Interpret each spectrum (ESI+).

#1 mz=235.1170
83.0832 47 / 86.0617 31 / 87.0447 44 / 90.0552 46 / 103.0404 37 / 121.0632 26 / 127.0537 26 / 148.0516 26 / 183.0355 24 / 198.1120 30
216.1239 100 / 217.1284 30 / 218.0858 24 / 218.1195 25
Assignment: Best ion formula, uncertain: C10H19O6+. The call may need more than this one scan. RT 2.0 min.

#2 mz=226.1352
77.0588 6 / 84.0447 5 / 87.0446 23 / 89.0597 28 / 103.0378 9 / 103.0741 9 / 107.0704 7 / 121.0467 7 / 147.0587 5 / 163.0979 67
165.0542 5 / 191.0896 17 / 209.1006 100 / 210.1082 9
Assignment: Unassigned. RT 1.2 min.

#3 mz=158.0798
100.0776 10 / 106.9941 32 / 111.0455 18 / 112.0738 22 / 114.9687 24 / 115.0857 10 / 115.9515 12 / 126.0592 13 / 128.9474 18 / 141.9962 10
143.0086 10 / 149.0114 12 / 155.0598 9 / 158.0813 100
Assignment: Neutral losses: CH2O2 to 112.0738. RT 0.8 min.

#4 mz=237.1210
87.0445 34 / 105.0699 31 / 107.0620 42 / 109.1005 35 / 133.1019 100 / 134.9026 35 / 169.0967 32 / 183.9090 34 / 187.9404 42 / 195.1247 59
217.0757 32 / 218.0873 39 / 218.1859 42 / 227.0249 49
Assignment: Best ion formula, uncertain: C10H18N2NaO3+. This ion alone may not settle the call. RT 1.4 min.

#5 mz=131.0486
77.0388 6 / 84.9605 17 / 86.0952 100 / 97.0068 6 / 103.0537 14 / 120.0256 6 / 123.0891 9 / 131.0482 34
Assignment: Neutral losses: CO to 103.0537. Low-mass fragments fit 103.0537 C8H7+, 77.0388 C6H5+. RT 0.8 min.

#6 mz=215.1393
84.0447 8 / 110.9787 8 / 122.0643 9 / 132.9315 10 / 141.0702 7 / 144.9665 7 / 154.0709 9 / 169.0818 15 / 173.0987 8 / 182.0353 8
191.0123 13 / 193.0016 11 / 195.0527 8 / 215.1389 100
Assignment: The ion is C10H19N2O3+. A better scan would help confirm this. RT 0.6 min.

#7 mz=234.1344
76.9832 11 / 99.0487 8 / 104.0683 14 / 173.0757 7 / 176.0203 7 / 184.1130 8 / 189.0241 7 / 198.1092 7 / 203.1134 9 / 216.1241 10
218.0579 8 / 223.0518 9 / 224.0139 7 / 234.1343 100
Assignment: Best ion formula, uncertain: C10H20NO5+. A better scan would help confirm this. RT 1.9 min.

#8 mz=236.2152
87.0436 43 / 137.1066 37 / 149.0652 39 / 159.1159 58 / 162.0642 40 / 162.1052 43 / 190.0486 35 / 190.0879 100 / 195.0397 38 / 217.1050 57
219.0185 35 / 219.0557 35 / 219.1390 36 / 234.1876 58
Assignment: Unassigned. RT 1.8 min.

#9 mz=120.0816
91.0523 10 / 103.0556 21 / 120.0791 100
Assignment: Best ion formula, uncertain: C8H10N+. A better scan would help confirm this. RT 0.7 min.

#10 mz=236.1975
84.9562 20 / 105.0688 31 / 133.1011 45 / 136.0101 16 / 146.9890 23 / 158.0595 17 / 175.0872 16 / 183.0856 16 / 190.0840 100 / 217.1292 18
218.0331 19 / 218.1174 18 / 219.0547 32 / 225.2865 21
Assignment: Unassigned. RT 1.8 min.

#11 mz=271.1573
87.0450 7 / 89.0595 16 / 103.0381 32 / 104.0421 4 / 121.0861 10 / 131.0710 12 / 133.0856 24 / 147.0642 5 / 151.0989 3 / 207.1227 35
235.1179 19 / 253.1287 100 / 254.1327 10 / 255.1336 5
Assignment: Low-mass fragments fit 121.0861 C5H13O3+. RT 2.0 min.

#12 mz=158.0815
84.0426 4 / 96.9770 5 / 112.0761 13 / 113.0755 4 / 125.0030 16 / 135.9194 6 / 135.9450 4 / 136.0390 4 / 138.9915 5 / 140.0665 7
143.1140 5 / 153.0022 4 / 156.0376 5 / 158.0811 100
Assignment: Ion C7H12NO3+, likely [M+H]+ of C7H11NO3; structure open. RT 0.8 min.

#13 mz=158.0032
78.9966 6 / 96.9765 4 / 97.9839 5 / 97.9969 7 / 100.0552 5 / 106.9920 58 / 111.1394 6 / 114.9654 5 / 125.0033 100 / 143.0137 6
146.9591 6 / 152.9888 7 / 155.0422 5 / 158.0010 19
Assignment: Reads as inorganic or metal-containing ion. A better scan would help confirm this. Confidence 0.71. RT 0.5 min.

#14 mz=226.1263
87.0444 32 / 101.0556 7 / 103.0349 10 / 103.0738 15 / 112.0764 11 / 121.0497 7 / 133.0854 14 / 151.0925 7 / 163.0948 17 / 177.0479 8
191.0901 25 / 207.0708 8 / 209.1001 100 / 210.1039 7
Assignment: Neutral losses: NH3 to 209.1001, H2O + NH3 to 191.0901. Low-mass fragments fit 112.0764 C6H10NO+. RT 1.0 min.

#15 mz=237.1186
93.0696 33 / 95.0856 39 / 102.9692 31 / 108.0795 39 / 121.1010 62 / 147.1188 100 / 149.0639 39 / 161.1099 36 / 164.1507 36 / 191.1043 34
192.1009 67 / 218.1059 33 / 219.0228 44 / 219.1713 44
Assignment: No annotation. RT 1.5 min.

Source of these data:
Organism: Homo sapiens
Mass spectrometer: maXis
Study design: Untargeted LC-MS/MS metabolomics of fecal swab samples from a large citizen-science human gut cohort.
Material: feces
Extract: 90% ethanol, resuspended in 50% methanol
Data set: AmericanGut3K dataset
